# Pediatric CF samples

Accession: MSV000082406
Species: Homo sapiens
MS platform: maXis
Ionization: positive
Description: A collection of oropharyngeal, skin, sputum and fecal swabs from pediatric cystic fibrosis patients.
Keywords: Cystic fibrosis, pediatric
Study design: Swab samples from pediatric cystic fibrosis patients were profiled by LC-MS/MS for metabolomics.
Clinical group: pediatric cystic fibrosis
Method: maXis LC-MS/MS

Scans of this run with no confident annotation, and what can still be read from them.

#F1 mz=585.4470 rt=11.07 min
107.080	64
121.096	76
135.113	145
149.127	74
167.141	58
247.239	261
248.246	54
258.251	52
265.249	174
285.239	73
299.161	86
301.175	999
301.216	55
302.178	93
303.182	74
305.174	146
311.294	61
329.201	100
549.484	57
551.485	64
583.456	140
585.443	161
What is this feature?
Ion formula probably C37H61O5+. A better scan would help confirm this. Much of the strong signal is not assigned to this ion.

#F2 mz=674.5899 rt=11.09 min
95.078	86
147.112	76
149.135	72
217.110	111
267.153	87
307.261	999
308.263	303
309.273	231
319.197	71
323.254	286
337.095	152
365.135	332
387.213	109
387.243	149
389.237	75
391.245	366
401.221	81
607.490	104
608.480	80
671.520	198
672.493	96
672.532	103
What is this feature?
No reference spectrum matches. Formula: undetermined. Small ions: 147.112 C6H15N2O2+.

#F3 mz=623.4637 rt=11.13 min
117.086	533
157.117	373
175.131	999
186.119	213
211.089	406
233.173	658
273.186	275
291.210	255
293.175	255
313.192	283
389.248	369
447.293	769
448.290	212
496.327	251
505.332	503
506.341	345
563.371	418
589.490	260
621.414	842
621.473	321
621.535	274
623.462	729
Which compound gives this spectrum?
Ion formula probably C38H64NaO5+. This ion alone may not settle the call. Much of the strong signal is not assigned to this ion.

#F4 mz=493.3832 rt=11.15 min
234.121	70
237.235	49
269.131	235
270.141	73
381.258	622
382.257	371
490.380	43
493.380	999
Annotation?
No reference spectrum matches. Ranked ion formulas (unconfirmed): C25H53N2O7+ (64% of fragment height).

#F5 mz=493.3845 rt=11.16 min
79.050	36
97.022	25
105.064	21
161.124	22
161.178	24
163.107	27
179.097	30
223.127	57
224.132	34
269.131	179
270.142	28
355.079	19
381.259	945	C20H38NaO5+ (C8H16 lost)
382.214	20
382.261	266
383.264	33
490.382	24
491.410	20
493.385	999	precursor
Identity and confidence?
Ion C28H54NaO5+, likely [M+Na]+ of C28H54O5; structure open. A better scan would help confirm this.

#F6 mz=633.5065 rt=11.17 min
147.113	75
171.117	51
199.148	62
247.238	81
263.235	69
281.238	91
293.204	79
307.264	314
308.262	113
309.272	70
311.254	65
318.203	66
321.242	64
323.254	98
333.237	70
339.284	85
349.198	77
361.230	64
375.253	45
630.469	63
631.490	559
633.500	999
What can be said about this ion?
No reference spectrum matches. Formula: undetermined. Small ions: 171.117 C13H15+.

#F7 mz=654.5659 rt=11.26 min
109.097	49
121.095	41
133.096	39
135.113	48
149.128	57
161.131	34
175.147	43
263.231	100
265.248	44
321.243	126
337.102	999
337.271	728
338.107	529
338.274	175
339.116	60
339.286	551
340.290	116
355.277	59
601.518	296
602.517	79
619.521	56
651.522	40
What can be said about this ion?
Ion formula probably C39H76NO6+.

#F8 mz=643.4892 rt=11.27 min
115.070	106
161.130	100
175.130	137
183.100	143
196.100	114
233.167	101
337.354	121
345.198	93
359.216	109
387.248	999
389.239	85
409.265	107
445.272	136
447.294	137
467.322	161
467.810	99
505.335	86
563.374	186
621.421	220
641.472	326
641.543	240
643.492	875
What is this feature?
Ion formula probably C38H68NaO6+.

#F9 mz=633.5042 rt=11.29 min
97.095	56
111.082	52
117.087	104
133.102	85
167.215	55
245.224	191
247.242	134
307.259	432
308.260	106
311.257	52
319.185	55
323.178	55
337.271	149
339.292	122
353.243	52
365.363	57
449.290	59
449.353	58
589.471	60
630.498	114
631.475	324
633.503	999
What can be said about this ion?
Ion formula probably C37H70NaO6+. A better scan would help confirm this.

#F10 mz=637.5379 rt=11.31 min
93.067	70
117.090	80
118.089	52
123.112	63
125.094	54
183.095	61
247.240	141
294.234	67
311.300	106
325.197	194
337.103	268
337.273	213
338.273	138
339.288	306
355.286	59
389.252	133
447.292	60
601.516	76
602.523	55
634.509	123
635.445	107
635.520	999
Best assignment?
Ion formula probably C39H73O6+.

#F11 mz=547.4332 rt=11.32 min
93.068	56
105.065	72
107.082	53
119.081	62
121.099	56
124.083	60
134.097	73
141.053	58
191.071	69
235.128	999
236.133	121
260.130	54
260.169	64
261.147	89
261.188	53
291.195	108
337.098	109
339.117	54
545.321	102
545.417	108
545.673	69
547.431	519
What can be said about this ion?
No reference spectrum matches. Formula: undetermined. Small ions: 119.081 C4H11N2O2+, 105.065 C3H9N2O2+.

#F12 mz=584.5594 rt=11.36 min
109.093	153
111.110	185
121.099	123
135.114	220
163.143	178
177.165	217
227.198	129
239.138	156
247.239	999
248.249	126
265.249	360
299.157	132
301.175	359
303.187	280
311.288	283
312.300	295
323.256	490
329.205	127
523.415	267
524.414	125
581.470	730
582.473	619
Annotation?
Ion C36H74NO4+, likely [M+NH4]+ of C36H70O4; structure open. Much of the strong signal is not assigned to this ion.

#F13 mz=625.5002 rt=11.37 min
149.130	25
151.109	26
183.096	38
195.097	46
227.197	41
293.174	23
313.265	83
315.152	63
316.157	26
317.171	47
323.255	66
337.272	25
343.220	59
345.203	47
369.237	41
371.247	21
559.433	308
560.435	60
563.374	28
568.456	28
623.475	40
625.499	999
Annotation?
Ion formula probably C35H70NaO7+. This ion alone may not settle the call.

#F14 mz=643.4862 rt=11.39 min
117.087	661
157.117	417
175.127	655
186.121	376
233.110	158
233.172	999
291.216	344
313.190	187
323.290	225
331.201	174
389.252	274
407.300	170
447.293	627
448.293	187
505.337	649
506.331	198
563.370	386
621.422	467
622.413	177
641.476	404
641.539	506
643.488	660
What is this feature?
Ion formula probably C38H68NaO6+. A better scan would help confirm this. Much of the strong signal is not assigned to this ion.

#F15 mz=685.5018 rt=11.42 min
95.083	22
97.094	21
140.074	30
189.126	24
207.129	32
219.143	21
301.193	26
339.106	25
399.208	61
401.228	999	C22H34NaO5+
402.232	260
403.236	129
429.267	31
466.797	23
559.432	29
615.502	28
615.542	46
616.541	26
625.497	32
683.486	176
683.523	96
685.502	699	precursor
Which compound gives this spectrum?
Ion formula probably C40H70NaO7+.

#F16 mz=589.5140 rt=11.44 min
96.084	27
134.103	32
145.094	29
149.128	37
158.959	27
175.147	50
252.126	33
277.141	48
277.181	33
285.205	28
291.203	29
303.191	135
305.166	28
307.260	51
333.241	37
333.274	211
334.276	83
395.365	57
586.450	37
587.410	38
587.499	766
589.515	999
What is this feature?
Ion formula probably C36H70NaO4+. This ion alone may not settle the call.

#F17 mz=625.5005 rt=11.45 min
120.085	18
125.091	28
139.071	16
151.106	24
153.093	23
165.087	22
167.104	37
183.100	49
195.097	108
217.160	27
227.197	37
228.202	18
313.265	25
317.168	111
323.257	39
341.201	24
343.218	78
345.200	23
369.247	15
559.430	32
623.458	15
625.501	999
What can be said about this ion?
Ion formula probably C35H70NaO7+. This ion alone may not settle the call.

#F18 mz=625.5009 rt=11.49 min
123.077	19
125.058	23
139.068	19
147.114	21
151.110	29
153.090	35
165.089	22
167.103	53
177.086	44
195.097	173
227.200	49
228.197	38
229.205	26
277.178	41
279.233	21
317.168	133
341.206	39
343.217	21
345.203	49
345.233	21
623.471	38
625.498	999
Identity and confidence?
Ion formula probably C35H70NaO7+. This ion alone may not settle the call.

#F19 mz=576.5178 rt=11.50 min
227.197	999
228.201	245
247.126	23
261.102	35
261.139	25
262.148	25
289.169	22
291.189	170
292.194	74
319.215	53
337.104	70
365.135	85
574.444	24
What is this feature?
The ion is C33H70NO6+. A better scan would help confirm this. Much of the strong signal is not assigned to this ion.

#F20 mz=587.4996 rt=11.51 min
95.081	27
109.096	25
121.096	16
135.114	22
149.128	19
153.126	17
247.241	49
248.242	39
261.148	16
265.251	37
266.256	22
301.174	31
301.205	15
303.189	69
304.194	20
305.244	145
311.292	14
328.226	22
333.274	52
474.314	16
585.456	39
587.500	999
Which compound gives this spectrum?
Ion formula probably C36H68NaO4+.

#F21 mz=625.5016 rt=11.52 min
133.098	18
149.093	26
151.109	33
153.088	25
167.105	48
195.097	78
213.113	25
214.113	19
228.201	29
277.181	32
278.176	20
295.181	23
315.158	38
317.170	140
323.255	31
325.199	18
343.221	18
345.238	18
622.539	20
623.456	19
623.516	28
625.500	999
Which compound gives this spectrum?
Ion formula probably C35H70NaO7+. This ion alone may not settle the call.

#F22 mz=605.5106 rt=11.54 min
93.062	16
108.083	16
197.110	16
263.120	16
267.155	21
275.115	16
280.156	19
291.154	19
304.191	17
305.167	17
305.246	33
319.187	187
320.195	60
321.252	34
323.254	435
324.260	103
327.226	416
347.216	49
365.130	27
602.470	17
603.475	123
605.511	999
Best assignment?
Ion formula probably C36H70NaO5+. This ion alone may not settle the call.
